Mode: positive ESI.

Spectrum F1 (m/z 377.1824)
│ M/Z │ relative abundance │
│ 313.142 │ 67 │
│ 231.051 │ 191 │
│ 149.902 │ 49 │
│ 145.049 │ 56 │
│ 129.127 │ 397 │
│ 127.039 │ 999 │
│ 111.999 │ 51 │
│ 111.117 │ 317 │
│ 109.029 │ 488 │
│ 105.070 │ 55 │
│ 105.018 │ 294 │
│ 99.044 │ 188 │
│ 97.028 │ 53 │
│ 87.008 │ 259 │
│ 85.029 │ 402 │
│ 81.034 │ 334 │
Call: Ranked ion formulas (unconfirmed): C18H25N4O5+ (94% of fragment height). If right, neutral C18H24N4O5, [M+H]+. If C18H25N4O5+: fragment formulas: 231.051 C10H7N4O3+, 145.049 C6H9O4+, 129.127 C8H17O+, 127.039 C6H7O3+, 111.117 C8H15+, 109.029 C6H5O2+, 105.070 C8H9+, 105.018 C3H5O4+, 99.044 C5H7O2+, 97.028 C5H5O2+, 87.008 C3H3O3+, 85.029 C4H5O2+, 81.034 C5H5O+. Retention 148 s.

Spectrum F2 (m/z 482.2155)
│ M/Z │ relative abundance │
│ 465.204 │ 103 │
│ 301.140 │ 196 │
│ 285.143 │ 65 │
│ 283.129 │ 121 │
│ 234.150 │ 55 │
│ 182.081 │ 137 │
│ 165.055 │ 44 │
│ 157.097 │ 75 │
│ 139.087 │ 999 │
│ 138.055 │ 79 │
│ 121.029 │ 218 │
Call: Fragments with one fitting formula: 157.097 C7H13N2O2+, 139.087 C7H11N2O+, 138.055 C7H8NO2+. Retention 108 s.

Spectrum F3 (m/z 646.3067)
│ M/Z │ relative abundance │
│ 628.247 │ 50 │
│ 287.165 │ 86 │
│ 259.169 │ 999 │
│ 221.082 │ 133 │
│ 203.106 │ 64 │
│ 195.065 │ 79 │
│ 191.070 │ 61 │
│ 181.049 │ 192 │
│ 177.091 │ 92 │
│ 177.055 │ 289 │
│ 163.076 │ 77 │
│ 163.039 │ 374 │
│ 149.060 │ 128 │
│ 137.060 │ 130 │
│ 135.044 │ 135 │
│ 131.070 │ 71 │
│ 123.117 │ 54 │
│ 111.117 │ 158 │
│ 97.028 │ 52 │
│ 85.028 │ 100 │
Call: Ranked ion formulas (unconfirmed): C30H48NO14+ (97% of fragment height). If right, neutral C30H44O14, [M+NH4]+. If C30H48NO14+: main product ions: 287.165 C18H23O3+, 259.169 C17H23O2+, 221.082 C12H13O4+, 203.106 C13H15O2+, 195.065 C10H11O4+, 191.070 C11H11O3+, 181.049 C9H9O4+, 177.091 C11H13O2+, 177.055 C10H9O3+, 163.076 C10H11O2+, 163.039 C9H7O3+, 149.060 C9H9O2+, 137.060 C8H9O2+, 135.044 C8H7O2+, 131.070 C6H11O3+, 123.117 C9H15+, 111.117 C8H15+, 97.028 C5H5O2+, 85.028 C4H5O2+. Retention 184 s.

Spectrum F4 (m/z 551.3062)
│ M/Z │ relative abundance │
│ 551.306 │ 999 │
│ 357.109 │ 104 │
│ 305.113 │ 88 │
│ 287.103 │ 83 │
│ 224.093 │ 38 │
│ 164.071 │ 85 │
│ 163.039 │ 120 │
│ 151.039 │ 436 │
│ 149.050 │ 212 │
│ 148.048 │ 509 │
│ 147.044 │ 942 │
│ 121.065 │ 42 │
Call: Tentative composition C26H47O12+. Another ion of the same compound would help confirm this. Confidence 0.84. Retention 169 s.
Assigned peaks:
  551.306: precursor
  163.039: C9H7O3+
  151.039: C8H7O3+
  147.044: C9H7O2+
  121.065: C8H9O+

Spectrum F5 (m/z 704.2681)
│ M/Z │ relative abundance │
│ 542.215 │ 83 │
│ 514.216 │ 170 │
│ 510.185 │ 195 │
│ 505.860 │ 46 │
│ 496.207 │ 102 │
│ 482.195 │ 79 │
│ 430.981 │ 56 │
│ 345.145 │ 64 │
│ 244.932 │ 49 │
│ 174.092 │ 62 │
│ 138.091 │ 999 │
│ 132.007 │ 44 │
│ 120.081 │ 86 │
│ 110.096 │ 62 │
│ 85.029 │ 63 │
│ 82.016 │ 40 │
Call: Fragments with one fitting formula: 138.091 C8H12NO+, 120.081 C8H10N+, 110.096 C7H12N+, 85.029 C4H5O2+. Retention 134 s.

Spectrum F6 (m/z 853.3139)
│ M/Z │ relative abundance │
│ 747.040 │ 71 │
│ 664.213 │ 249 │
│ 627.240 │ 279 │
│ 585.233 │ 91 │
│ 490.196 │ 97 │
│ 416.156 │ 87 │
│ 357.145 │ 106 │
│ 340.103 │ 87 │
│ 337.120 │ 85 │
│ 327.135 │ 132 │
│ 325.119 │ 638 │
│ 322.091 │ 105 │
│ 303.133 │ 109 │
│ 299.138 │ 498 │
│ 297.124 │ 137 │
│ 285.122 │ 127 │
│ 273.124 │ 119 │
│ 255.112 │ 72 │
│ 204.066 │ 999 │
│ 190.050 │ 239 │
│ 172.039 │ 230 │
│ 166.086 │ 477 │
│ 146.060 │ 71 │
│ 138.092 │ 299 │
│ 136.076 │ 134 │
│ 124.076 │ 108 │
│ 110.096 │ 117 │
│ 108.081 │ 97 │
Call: Fragments with one fitting formula: 138.092 C8H12NO+, 136.076 C8H10NO+, 124.076 C7H10NO+, 110.096 C7H12N+, 108.081 C7H10N+. Retention 167 s.

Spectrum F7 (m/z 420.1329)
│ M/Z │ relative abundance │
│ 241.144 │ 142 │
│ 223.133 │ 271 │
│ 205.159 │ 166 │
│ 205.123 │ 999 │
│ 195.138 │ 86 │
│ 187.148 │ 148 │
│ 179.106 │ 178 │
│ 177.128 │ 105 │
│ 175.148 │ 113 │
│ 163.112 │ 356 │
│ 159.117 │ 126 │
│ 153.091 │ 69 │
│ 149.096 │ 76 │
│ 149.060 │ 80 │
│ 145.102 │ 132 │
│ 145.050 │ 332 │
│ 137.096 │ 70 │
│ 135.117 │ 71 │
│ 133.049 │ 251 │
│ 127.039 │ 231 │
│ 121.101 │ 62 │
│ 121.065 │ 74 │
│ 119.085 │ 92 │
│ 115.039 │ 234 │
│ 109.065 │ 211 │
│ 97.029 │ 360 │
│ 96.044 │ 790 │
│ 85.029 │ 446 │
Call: Ranked ion formulas (unconfirmed): C17H26NO9S+ (100% of fragment height). If C17H26NO9S+: peaks explained: 241.144 C13H21O4+, 223.133 C13H19O3+, 205.159 C14H21O+, 205.123 C13H17O2+, 195.138 C12H19O2+, 187.148 C14H19+, 179.106 C11H15O2+, 177.128 C12H17O+, 175.148 C13H19+, 163.112 C11H15O+, 159.117 C12H15+, 153.091 C9H13O2+, 149.096 C10H13O+, 149.060 C9H9O2+, 145.102 C11H13+, 145.050 C6H9O4+, 137.096 C9H13O+, 135.117 C10H15+, 133.049 C5H9O4+, 127.039 C6H7O3+, 121.101 C9H13+, 121.065 C8H9O+, 119.085 C9H11+, 115.039 C5H7O3+, 109.065 C7H9O+, 97.029 C5H5O2+, 85.029 C4H5O2+. Retention 121 s.

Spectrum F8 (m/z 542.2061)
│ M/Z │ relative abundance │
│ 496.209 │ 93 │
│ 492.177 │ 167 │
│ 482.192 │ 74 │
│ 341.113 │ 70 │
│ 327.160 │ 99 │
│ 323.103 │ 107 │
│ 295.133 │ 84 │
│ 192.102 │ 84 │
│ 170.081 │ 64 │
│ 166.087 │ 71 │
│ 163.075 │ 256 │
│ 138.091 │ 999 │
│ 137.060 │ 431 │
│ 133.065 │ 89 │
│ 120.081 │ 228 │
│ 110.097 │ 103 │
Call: Fragments with one fitting formula: 170.081 C8H12NO3+, 166.087 C9H12NO2+, 138.091 C8H12NO+, 120.081 C8H10N+, 110.097 C7H12N+. Often a marker: 120.081 (phenylalanine immonium); isomers are possible. Retention 141 s.

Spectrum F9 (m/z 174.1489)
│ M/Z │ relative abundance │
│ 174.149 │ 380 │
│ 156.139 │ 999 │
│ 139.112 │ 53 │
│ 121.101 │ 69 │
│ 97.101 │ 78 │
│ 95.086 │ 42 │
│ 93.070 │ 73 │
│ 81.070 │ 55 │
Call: [M+H]+ of C9H19NO2; best candidate, uncertain: 9-aminononanoic acid, NCCCCCCCCC(=O)O. Confidence 0.66. Retention 106 s.
Possible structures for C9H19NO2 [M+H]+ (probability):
  9-aminononanoic acid, NCCCCCCCCC(=O)O: 66%
  none of these: 34%
Assigned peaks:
  174.149: precursor
  156.139: C9H18NO+ (loss of H2O)
  139.112: C9H15O+ (loss of H2O + NH3)
  121.101: C9H13+ (loss of 2 H2O + NH3)
  97.101: C7H13+ (loss of C2H7NO2)
  95.086: C7H11+ (loss of C2H9NO2)
  93.070: C7H9+ (loss of C2H11NO2)
  81.070: C6H9+ (loss of C3H11NO2)

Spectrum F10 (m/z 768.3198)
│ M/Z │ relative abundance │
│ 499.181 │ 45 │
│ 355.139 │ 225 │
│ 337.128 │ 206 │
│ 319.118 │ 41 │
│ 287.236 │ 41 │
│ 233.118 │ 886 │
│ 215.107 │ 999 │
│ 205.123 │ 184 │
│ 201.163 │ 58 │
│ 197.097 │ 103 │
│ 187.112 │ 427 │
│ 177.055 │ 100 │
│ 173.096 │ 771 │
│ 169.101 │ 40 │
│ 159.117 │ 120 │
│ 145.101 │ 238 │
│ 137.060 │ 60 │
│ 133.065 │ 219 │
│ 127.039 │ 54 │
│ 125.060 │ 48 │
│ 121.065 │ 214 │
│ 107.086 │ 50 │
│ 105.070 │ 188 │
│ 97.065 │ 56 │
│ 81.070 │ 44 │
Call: Fragments with one fitting formula: 159.117 C12H15+, 145.101 C11H13+, 137.060 C8H9O2+, 127.039 C6H7O3+, 121.065 C8H9O+, 107.086 C8H11+, 105.070 C8H9+, 97.065 C6H9O+. Retention 182 s.

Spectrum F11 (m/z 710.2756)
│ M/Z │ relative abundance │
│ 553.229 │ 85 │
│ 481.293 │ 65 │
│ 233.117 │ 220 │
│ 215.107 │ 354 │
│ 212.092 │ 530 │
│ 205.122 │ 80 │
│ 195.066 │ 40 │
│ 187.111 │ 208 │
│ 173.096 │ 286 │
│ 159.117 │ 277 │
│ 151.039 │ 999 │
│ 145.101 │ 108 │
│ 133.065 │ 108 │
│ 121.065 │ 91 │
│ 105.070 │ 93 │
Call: Fragments with one fitting formula: 159.117 C12H15+, 145.101 C11H13+, 121.065 C8H9O+, 105.070 C8H9+. Retention 192 s.

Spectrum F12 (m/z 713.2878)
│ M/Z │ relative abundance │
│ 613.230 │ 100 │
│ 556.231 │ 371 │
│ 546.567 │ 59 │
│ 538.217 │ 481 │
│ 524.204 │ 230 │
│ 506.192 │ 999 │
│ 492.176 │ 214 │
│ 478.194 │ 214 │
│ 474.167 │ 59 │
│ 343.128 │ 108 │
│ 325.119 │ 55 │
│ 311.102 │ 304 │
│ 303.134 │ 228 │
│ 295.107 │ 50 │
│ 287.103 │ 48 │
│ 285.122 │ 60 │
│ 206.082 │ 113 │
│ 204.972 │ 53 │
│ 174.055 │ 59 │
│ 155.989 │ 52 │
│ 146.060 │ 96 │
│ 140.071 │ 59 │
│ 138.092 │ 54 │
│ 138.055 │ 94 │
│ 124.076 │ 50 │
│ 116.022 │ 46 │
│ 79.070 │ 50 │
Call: Fragments with one fitting formula: 138.092 C8H12NO+, 138.055 C7H8NO2+, 124.076 C7H10NO+. Retention 154 s.

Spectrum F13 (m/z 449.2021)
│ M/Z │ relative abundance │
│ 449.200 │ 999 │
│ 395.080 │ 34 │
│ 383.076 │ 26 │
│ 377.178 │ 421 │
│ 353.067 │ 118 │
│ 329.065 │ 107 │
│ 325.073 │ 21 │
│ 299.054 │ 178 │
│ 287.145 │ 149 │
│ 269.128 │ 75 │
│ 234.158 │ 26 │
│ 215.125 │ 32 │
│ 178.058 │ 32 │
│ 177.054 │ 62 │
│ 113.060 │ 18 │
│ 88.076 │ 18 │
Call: Tentative composition C20H33O11+. Another ion of the same compound would help confirm this. Retention 132 s.

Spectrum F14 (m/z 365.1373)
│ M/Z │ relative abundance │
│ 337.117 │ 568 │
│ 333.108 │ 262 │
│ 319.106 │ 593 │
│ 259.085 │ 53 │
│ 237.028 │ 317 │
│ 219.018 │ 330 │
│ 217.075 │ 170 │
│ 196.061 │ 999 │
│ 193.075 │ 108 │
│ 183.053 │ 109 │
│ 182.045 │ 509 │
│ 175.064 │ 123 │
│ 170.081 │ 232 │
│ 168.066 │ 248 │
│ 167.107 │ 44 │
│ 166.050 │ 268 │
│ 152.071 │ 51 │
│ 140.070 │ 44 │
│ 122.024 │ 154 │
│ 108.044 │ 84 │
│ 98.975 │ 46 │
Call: Fragments with one fitting formula: 170.081 C8H12NO3+, 168.066 C8H10NO3+, 152.071 C8H10NO2+, 108.044 C6H6NO+. Retention 115 s.

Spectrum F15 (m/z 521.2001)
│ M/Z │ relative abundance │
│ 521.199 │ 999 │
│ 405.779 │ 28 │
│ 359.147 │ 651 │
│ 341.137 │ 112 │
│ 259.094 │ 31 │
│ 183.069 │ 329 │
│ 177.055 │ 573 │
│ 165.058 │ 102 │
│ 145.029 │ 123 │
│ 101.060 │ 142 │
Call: Losses from the precursor: C6H10O5 to 359.147, C6H12O6 to 341.137. Fragments with one fitting formula: 101.060 C5H9O2+. Retention 128 s.

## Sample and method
Source: Cucumis melo
Instrument: Q Exactive
Sample: treatment: Pseudomonas 1606 and 3610 together; material: leaf 6
Dataset: bacterized plants
